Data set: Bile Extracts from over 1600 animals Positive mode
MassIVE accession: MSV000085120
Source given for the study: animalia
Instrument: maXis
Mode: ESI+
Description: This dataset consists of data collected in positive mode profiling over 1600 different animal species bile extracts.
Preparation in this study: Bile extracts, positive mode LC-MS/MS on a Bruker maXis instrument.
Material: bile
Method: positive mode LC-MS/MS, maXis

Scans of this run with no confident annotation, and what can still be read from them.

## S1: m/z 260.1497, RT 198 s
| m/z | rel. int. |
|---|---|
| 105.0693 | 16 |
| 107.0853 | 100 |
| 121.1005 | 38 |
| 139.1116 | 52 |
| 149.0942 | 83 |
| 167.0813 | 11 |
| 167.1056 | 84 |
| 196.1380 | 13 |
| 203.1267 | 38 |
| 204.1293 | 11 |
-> Tentative composition C12H22NO5+. Confidence 0.52.
Annotated peaks: 203.1267 = C10H19O4+ loss of C2H3NO; 167.1056 = C10H15O2+ loss of C2H7NO3; 149.0942 = C10H13O+ loss of C2H9NO4; 139.1116 = C9H15O+ loss of C3H7NO4; 121.1005 = C9H13+ loss of C3H9NO5; 107.0853 = C8H11+ loss of C4H11NO5; 105.0693 = C8H9+ loss of C4H13NO5

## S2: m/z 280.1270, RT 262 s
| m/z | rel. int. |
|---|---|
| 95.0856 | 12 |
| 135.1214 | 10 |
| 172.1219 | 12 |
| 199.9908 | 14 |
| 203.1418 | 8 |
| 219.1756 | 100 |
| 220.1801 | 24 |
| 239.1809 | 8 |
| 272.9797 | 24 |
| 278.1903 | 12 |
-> Fragments with one fitting formula: 95.0856 C7H11+.

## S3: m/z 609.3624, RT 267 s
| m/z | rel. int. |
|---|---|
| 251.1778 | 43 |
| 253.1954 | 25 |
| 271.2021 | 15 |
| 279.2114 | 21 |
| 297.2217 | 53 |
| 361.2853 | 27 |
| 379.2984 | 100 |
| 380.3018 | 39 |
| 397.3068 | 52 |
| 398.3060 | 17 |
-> Tentative composition C33H53O10+. Class: Steroids and steroid derivatives. Confidence 0.80.
Annotated peaks: 397.3068 = C27H41O2+; 379.2984 = C27H39O+; 297.2217 = C21H29O+; 279.2114 = C21H27+; 253.1954 = C19H25+; 251.1778 = C19H23+

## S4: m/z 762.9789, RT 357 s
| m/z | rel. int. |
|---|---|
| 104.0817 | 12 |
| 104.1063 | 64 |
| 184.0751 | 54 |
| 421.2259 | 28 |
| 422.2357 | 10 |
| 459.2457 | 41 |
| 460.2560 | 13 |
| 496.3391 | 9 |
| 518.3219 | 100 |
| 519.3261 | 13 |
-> Fragments with one fitting formula: 104.1063 C5H14NO+, 104.0817 C3H10N3O+. Possible markers: 104.1063 (choline).

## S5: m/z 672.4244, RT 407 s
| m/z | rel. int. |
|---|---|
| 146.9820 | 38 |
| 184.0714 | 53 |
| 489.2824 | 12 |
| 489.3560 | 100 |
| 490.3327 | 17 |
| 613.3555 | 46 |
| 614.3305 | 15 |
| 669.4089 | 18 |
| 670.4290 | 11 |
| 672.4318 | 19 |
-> A weak lead: PC 25:1;O, C33H64NO9P, [M+Na]+. A better scan would help confirm this. Confidence 0.59.
Annotated peaks: 146.9820 = C2H5NaO4P+

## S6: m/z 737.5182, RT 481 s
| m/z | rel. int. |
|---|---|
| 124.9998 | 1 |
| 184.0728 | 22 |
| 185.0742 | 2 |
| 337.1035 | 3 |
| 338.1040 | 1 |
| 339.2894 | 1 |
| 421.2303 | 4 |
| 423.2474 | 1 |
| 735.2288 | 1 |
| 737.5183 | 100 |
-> Likely formula C41H73N2O7P ([M+H]+, ion C41H74N2O7P+). Confidence 0.75.
Annotated peaks: 737.5183 = C41H74N2O7P+ precursor; 184.0728 = C5H15NO4P+; 124.9998 = C2H6O4P+

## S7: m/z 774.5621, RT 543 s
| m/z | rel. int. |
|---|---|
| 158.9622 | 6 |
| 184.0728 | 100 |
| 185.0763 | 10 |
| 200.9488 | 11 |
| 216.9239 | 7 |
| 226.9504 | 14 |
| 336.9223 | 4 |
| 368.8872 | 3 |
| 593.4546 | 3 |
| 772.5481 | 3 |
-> Likely formula C42H80NO9P ([M+H]+, ion C42H81NO9P+). Class: Glycerophospholipids. Confidence 0.85.
Annotated peaks: 184.0728 = C5H15NO4P+
